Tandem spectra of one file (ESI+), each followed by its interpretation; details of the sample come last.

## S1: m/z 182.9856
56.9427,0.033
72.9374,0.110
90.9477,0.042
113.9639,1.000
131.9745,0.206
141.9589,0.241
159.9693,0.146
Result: Reads as inorganic or metal-containing ion. Elutes at 97 s.

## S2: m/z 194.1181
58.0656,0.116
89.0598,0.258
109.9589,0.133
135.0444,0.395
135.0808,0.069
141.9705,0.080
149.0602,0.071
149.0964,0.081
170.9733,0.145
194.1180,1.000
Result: C11H16NO2+; most likely C11H15NO2 as [M+H]+. No structure assigned. Elutes at 98 s.
Annotated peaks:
194.1180 precursor
149.0964 C10H13O+
149.0602 C9H9O2+
135.0808 C9H11O+
135.0444 C8H7O2+
58.0656 C3H8N+

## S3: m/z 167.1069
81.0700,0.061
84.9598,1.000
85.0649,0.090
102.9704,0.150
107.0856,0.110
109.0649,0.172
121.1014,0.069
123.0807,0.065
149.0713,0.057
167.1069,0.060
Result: Ion formula C10H15O2+; adduct and structure open. May be an in-source fragment. Some main peaks are unassigned, so the spectrum may be mixed. Elutes at 99 s.

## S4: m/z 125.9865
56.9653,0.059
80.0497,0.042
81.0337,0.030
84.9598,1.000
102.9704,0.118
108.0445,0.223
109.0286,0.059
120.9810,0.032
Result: Reads as calcium adduct ion (CaC3H4NO2+). Elutes at 101 s.

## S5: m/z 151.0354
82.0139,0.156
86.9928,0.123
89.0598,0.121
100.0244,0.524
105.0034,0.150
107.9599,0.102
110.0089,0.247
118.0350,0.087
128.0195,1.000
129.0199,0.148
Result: Reads as magnesium adduct ion (MgC5H7N2O2+). Elutes at 101 s.

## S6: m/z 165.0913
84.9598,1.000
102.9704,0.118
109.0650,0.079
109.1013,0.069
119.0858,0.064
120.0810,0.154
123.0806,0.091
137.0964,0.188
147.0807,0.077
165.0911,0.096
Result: Neutral losses: CO to 137.0964. By mass alone: 137.0964 C9H13O+, 123.0806 C8H11O+, 120.0810 C8H10N+, 119.0858 C9H11+, 109.1013 C8H13+, 109.0650 C7H9O+. Elutes at 101 s.

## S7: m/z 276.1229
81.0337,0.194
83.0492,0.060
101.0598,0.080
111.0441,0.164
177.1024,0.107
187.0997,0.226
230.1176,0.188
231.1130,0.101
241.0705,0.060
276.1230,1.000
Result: C15H18NO4+; most likely C15H17NO4 as [M+H]+. No structure assigned. Elutes at 102 s.
Annotated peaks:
276.1230 precursor
230.1176 C14H16NO2+
187.0997 C12H13NO+•
111.0441 C6H7O2+
101.0598 C5H9O2+
83.0492 C5H7O+
81.0337 C5H5O+

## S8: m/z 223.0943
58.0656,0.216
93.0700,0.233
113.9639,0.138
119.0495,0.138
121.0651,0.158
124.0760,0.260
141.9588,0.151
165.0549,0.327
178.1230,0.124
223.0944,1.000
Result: C10H16NaO4+; most likely C10H16O4 as [M+Na]+. No structure assigned. Elutes at 102 s.

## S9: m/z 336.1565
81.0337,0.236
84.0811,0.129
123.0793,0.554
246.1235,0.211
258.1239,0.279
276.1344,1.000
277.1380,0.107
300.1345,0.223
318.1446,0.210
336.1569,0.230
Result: C16H22N3O5+; most likely C16H21N3O5 as [M+H]+. No structure assigned. This scan alone may not settle the call. Elutes at 104 s.
Annotated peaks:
336.1569 precursor
318.1446 C16H20N3O4+
300.1345 C16H18N3O3+
276.1344 C14H18N3O3+
258.1239 C14H16N3O2+
246.1235 C13H16N3O2+
123.0793 C6H9N3+•
84.0811 C5H10N+
81.0337 C5H5O+

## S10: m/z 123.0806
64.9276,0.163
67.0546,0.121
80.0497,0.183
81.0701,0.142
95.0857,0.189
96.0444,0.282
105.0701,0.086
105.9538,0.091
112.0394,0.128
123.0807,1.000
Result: Ion formula C8H11O+; adduct and structure open. May be an in-source fragment. Elutes at 105 s.

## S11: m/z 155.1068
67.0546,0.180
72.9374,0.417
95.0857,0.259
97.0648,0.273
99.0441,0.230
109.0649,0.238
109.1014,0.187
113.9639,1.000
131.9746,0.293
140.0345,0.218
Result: Neutral losses: CH2O2 to 109.1014, C2H6O to 109.0649, C4H8 to 99.0441, C2H4O2 to 95.0857. By mass alone: 109.1014 C8H13+, 109.0649 C7H9O+, 99.0441 C5H7O2+, 97.0648 C6H9O+, 95.0857 C7H11+, 67.0546 C5H7+. Elutes at 107 s.

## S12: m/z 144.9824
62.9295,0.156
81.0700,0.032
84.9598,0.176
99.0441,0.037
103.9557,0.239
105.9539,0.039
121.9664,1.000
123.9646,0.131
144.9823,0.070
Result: Reads as inorganic or metal-containing ion. Elutes at 108 s.

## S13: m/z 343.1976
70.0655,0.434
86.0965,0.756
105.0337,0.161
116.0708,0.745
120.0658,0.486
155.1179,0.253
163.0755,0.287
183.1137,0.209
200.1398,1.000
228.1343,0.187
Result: Tentatively Asn-Leu-Pro, CC(C)CC(NC(=O)C(N)CC(N)=O)C(=O)N1CCCC1C(=O)O or a related isomer (C15H26N4O5, [M+H]+). Class: Carboxylic acids and derivatives. Elutes at 112 s.
Structure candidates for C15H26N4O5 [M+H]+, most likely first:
0.27 Asn-Ile-Pro, CCC(C)C(NC(=O)C(N)CC(N)=O)C(=O)N1CCCC1C(=O)O
0.09 Asn-Leu-Pro, CC(C)CC(NC(=O)C(N)CC(N)=O)C(=O)N1CCCC1C(=O)O
0.64 other
Annotated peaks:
228.1343 C10H18N3O3+
200.1398 C9H18N3O2+
183.1137 C9H15N2O2+
163.0755 C10H11O2+
155.1179 C8H15N2O+
120.0658 C4H10NO3+
116.0708 C5H10NO2+
105.0337 C7H5O+
86.0965 C5H12N+
70.0655 C4H8N+

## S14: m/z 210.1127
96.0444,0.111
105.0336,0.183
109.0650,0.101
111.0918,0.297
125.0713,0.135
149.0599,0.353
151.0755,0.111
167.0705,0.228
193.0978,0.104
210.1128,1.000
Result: C11H16NO3+; most likely C11H15NO3 as [M+H]+. No structure assigned. Elutes at 113 s.
Annotated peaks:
210.1128 precursor
167.0705 C9H11O3+
151.0755 C9H11O2+
149.0599 C9H9O2+
109.0650 C7H9O+
105.0336 C7H5O+
96.0444 C5H6NO+

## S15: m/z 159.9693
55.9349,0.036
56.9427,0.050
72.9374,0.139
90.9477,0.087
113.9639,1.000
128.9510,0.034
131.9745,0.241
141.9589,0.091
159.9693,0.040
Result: Reads as inorganic or metal-containing ion. Elutes at 114 s.

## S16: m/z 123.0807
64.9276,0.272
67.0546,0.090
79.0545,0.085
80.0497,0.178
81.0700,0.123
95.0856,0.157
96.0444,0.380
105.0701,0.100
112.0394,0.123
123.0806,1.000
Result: Ion formula C8H11O+; adduct and structure open. May be an in-source fragment. Elutes at 116 s.

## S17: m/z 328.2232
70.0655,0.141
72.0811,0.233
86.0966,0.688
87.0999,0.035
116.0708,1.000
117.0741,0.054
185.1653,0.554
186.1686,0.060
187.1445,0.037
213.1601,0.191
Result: Tentatively Leu-Val-Pro, CC(C)CC(N)C(=O)NC(C(=O)N1CCCC1C(=O)O)C(C)C or a related isomer (C16H29N3O4, [M+H]+). Class: Carboxylic acids and derivatives. Elutes at 121 s.
Structure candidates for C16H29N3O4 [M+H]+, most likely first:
0.10 Ile-Val-Pro, CCC(C)C(N)C(=O)NC(C(=O)N1CCCC1C(=O)O)C(C)C
0.08 Val-Ile-Pro, CCC(C)C(NC(=O)C(N)C(C)C)C(=O)N1CCCC1C(=O)O
0.06 Leu-Val-Pro, CC(C)CC(N)C(=O)NC(C(=O)N1CCCC1C(=O)O)C(C)C
0.04 Val-Leu-Pro, CC(C)CC(NC(=O)C(N)C(C)C)C(=O)N1CCCC1C(=O)O
0.72 other
Annotated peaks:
213.1601 C11H21N2O2+
185.1653 C10H21N2O+
116.0708 C5H10NO2+
86.0966 C5H12N+
72.0811 C4H10N+
70.0655 C4H8N+

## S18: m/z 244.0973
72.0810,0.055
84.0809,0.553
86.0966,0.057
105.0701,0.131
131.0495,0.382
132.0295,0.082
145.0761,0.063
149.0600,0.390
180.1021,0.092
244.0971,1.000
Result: Ion formula probably C14H14NO3+. Elutes at 121 s.
Annotated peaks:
244.0971 precursor
149.0600 C9H9O2+
131.0495 C9H7O+
105.0701 C8H9+

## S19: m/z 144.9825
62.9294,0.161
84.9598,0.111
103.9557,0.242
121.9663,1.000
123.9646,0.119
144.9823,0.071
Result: Reads as inorganic or metal-containing ion. Elutes at 130 s.

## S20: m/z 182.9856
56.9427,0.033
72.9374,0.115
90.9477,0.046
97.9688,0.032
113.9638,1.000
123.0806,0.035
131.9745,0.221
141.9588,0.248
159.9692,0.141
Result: Reads as inorganic or metal-containing ion. Elutes at 131 s.

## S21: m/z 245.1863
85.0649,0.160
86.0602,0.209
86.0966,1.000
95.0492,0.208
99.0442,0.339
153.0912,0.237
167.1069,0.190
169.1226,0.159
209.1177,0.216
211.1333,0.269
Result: Tentatively Leucylleucine, CC(C)CC(N)C(=O)NC(CC(C)C)C(=O)O or a related isomer (C12H24N2O3, [M+H]+). Class: Carboxylic acids and derivatives. Elutes at 141 s.
Structure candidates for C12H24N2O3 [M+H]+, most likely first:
0.06 H-Leu-Ile-OH, CCC(C)C(NC(=O)C(N)CC(C)C)C(=O)O
0.05 Leucylleucine, CC(C)CC(N)C(=O)NC(CC(C)C)C(=O)O
0.89 other
Annotated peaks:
169.1226 C10H17O2+
167.1069 C10H15O2+
153.0912 C9H13O2+
99.0442 C5H7O2+
95.0492 C6H7O+
86.0966 C5H12N+
86.0602 C4H8NO+
85.0649 C5H9O+

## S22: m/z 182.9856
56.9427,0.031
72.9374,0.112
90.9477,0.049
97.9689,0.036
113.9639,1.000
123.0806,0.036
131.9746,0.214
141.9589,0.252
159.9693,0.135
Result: Reads as inorganic or metal-containing ion. Elutes at 141 s.

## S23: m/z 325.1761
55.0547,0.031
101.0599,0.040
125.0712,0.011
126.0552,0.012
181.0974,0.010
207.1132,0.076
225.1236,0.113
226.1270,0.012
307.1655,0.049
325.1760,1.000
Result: Ion formula probably C16H25N2O5+. This scan alone may not settle the call. Elutes at 144 s.
Annotated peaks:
325.1760 precursor
307.1655 C16H23N2O4+
225.1236 C11H17N2O3+
207.1132 C11H15N2O2+
181.0974 C9H13N2O2+
126.0552 C6H8NO2+
125.0712 C6H9N2O+
101.0599 C5H9O2+
55.0547 C4H7+

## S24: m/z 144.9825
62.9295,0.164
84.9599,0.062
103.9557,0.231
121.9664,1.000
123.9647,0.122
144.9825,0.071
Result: Reads as inorganic or metal-containing ion. Elutes at 145 s.

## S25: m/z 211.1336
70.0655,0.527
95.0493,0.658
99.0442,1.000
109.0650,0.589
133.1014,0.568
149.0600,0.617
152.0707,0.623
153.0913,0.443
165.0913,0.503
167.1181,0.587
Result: Neutral losses: C2H6O to 165.0913. By mass alone: 167.1181 C9H15N2O+, 152.0707 C8H10NO2+, 133.1014 C10H13+, 109.0650 C7H9O+, 99.0442 C5H7O2+, 95.0493 C6H7O+. Elutes at 146 s.

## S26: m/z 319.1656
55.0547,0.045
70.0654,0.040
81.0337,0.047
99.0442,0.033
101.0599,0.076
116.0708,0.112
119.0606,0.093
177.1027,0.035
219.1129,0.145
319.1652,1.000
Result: Ion formula probably C17H23N2O4+. This spectrum alone may not be enough to confirm it. Elutes at 147 s.
Annotated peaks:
319.1652 precursor
219.1129 C12H15N2O2+
177.1027 C10H13N2O+
119.0606 C7H7N2+
116.0708 C5H10NO2+
101.0599 C5H9O2+
99.0442 C5H7O2+
81.0337 C5H5O+
70.0654 C4H8N+
55.0547 C4H7+

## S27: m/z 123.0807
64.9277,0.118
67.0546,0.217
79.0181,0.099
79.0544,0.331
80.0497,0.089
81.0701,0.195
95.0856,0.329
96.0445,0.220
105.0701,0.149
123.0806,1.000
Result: C8H11O+; most likely C8H10O as [M+H]+. No structure assigned. Elutes at 149 s.
Annotated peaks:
123.0806 precursor
105.0701 C8H9+
95.0856 C7H11+
81.0701 C6H9+
79.0544 C6H7+
79.0181 C5H3O+
67.0546 C5H7+

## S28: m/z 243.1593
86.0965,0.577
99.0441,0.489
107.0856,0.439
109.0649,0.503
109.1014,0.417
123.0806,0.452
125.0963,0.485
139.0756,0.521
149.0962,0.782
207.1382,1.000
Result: Neutral losses: 2 H2O to 207.1382. By mass alone: 125.0963 C8H13O+, 123.0806 C8H11O+, 109.1014 C8H13+, 109.0649 C7H9O+, 107.0856 C8H11+, 99.0441 C5H7O2+, 86.0965 C5H12N+. Elutes at 151 s.

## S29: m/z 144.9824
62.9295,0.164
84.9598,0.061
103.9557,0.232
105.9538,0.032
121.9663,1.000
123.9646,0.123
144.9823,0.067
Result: Reads as inorganic or metal-containing ion. Elutes at 156 s.

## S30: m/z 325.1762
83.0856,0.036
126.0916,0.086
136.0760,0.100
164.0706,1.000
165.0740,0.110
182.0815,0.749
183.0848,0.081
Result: C16H25N2O5+; most likely C16H24N2O5 as [M+H]+. No structure assigned. This scan alone may not settle the call. Elutes at 162 s.
Annotated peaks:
182.0815 C9H12NO3+
164.0706 C9H10NO2+
136.0760 C8H10NO+
126.0916 C7H12NO+

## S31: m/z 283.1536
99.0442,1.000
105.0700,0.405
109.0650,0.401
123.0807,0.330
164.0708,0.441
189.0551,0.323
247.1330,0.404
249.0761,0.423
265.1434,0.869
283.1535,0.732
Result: Neutral losses: H2O to 265.1434, 2 H2O to 247.1330. By mass alone: 123.0807 C8H11O+, 109.0650 C7H9O+, 105.0700 C8H9+, 99.0442 C5H7O2+. Elutes at 166 s.

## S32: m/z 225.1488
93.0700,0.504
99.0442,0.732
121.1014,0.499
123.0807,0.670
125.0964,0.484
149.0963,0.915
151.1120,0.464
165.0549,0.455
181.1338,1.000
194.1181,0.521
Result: C13H21O3+; most likely C13H20O3 as [M+H]+. No structure assigned. Elutes at 166 s.
Annotated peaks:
151.1120 C10H15O+
149.0963 C10H13O+
125.0964 C8H13O+
123.0807 C8H11O+
121.1014 C9H13+
99.0442 C5H7O2+
93.0700 C7H9+

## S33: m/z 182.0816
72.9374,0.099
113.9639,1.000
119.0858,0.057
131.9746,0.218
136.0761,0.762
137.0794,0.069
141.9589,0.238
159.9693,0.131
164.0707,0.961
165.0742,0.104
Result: C9H12NO3+; most likely C9H11NO3 as [M+H]+. No structure assigned. Elutes at 175 s.
Annotated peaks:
164.0707 C9H10NO2+
136.0761 C8H10NO+

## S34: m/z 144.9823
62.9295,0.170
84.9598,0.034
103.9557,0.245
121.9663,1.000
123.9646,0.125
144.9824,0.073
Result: Reads as inorganic or metal-containing ion. Elutes at 183 s.

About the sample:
Sample origin: Homo sapiens
MS platform: Q Exactive
Study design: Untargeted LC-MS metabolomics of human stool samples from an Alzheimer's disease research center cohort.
Sample metadata: material: stool
Project: U19 Stanford ADRC Samples
MassIVE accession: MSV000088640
